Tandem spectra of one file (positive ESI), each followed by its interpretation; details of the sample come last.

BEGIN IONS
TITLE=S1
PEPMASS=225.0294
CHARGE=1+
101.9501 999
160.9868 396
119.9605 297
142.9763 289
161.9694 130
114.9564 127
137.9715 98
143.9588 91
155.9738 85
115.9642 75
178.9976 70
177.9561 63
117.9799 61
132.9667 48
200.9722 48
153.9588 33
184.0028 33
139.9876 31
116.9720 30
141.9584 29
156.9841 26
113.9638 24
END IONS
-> Reads as inorganic or metal-containing ion. Elutes at 37.5 min.

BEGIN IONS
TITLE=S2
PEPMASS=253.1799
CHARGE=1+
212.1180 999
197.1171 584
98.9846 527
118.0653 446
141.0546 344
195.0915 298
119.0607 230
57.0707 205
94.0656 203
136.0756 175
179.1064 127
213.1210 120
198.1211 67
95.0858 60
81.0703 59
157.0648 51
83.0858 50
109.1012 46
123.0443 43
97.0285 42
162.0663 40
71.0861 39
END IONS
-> Ion C15H25O3+, likely [M+H]+ of C15H24O3; structure open. Much of the strong signal is not assigned to this ion. Elutes at 37.5 min.

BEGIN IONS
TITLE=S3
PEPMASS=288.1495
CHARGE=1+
288.1491 999 C19H18N3+ precursor
195.0917 665 C13H11N2+
119.9938 166
196.0954 91
94.0655 59 C6H8N+
235.8947 55
118.9673 37
286.3094 26
88.0218 22
222.9925 22
95.0856 21
57.0705 20
84.9601 20
121.9895 19
56.9655 19
81.0703 19
240.9091 17
269.2273 17
147.1169 14
236.8965 14
240.8745 14
219.1741 14
END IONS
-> [M+H]+ of C19H17N3; a weak lead is Triphenylguanidine, c1ccc(N=C(Nc2ccccc2)Nc2ccccc2)cc1 or something close to it. Likely class: Benzene and substituted derivatives. Elutes at 37.5 min.
Ranked candidates for C19H17N3 [M+H]+: Triphenylguanidine, c1ccc(N=C(Nc2ccccc2)Nc2ccccc2)cc1 (0.34); C.I. Basic Red 9, N=C1C=CC(=C(c2ccc(N)cc2)c2ccc(N)cc2)C=C1 (0.03); not listed (0.63)

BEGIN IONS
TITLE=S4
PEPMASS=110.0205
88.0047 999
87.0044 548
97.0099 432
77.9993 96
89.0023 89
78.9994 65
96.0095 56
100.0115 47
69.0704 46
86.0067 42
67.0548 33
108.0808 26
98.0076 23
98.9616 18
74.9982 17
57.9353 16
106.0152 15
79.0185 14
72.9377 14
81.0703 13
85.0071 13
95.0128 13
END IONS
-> Likely magnesium adduct ion: MgC2H4N3O+. This scan alone may not settle the call. Elutes at 37.8 min.

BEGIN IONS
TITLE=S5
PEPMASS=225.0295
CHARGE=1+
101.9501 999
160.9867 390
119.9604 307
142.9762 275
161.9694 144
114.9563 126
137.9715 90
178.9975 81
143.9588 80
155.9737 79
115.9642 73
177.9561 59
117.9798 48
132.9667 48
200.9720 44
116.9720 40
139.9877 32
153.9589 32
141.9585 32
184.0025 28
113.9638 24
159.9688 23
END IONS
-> Reads as inorganic or metal-containing ion. Elutes at 37.8 min.

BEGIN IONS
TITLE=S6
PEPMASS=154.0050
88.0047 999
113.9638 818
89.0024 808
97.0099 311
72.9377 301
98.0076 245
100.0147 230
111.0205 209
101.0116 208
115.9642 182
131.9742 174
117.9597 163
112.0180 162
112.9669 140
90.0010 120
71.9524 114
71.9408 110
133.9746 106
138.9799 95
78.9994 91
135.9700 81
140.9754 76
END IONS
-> Reads as inorganic or metal-containing ion. This scan alone may not settle the call. Elutes at 37.9 min.

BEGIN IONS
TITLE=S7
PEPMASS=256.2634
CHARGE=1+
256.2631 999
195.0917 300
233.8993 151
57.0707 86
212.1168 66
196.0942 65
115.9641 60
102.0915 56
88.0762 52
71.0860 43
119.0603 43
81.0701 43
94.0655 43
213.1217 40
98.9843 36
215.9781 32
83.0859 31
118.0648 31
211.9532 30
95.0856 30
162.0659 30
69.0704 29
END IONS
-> Ion C16H34NO+, likely [M+H]+ of C16H33NO; structure open. Elutes at 37.9 min.

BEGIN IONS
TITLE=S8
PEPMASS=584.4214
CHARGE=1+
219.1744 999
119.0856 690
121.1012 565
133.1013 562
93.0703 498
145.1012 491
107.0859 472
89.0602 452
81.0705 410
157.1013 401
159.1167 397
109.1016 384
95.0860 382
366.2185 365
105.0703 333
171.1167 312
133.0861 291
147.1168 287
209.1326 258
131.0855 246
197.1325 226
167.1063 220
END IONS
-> By mass alone: 171.1167 C13H15+, 159.1167 C12H15+, 157.1013 C12H13+, 147.1168 C11H15+, 145.1012 C11H13+, 133.1013 C10H13+, 133.0861 C6H13O3+, 131.0855 C10H11+, 121.1012 C9H13+, 119.0856 C9H11+, 109.1016 C8H13+, 107.0859 C8H11+, 105.0703 C8H9+, 95.0860 C7H11+, 93.0703 C7H9+, 89.0602 C4H9O2+. Elutes at 37.9 min.

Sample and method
Species: Nelumbo nucifera
MS platform: Q Exactive
Study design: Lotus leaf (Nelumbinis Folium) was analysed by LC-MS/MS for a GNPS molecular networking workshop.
Material: leaf
Method: Q Exactive
Project: Workshop molecular network
